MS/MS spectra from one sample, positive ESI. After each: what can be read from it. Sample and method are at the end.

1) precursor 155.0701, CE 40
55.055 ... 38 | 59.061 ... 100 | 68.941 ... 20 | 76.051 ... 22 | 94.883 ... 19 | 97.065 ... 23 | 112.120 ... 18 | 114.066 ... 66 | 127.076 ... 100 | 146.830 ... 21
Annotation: Best ion formula, uncertain: C8H11O3+. The spectrum may be mixed. It comes off at 2.2 min.

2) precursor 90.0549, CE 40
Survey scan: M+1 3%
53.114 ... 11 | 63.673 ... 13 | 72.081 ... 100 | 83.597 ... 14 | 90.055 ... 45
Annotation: Best ion formula, uncertain: C3H8NO2+. This scan alone may not settle the call. Some main peaks are unassigned, so the spectrum may be mixed. It comes off at 2.3 min.

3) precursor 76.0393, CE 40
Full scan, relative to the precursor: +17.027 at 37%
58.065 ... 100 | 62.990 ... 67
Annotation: The ion is C2H6NO2+. This scan alone may not settle the call. Some main peaks are unassigned, so the spectrum may be mixed. It comes off at 2.2 min.

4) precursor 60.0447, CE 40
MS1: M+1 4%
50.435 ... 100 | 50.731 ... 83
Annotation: The ion is C2H6NO+. May be an in-source fragment. Some main peaks are unassigned, so the spectrum may be mixed. It comes off at 2.2 min.

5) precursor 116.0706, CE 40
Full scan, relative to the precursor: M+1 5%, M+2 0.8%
58.065 ... 6 C3H8N+ | 70.065 ... 100 C4H8N+ | 116.071 ... 33 precursor
Annotation: [M+H]+ of C5H9NO2; probably Proline, O=C(O)C1CCCN1 or a near isomer. (p = 0.84). It comes off at 2.1 min.
Candidates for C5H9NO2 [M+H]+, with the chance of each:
- 0.49 Proline, O=C(O)C1CCCN1
- 0.51 not listed

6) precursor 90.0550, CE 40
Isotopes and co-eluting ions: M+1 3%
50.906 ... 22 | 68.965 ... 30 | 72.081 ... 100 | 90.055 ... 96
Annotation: The ion is C3H8NO2+. It comes off at 2.1 min.

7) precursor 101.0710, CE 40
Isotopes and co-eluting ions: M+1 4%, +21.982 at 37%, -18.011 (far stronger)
59.061 ... 100 C2H7N2+ | 60.045 ... 29 C2H6NO+ | 101.071 ... 5 precursor
Annotation: Ion C4H9N2O+, likely [M+H]+ of C4H8N2O; structure open. This scan alone may not settle the call. (p = 0.91). It comes off at 2.0 min.
Candidates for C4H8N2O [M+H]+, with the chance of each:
- 0.07 N-(methyliminomethyl)acetamide, CN=CNC(C)=O
- 0.05 N-(1-aminoethylidene)acetamide, CC(=O)N=C(C)N
- 0.88 not listed

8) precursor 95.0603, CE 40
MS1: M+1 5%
51.336 ... 4 | 51.390 ... 4 | 54.034 ... 100 C3H4N+ | 68.749 ... 4 | 74.444 ... 5 | 95.060 ... 32 precursor
Annotation: The ion is C5H7N2+. This scan alone may not settle the call. (p = 0.96). It comes off at 2.3 min.

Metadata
Sample origin: Mus musculus
Mass spectrometer: Thermo Q Exactive Plus Orbitrap
Preparation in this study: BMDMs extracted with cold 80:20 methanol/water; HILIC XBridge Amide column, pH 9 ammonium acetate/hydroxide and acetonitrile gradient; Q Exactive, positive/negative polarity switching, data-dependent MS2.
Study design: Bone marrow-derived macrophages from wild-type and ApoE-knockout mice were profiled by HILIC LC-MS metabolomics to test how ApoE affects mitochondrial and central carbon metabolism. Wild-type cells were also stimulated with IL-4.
Sample: material: bone marrow-derived macrophages; treatment: untreated; genotype: ApoE knockout; chromatography: HILIC; XBridge Amide (100 x 4.6mm, 3.5um)
Project: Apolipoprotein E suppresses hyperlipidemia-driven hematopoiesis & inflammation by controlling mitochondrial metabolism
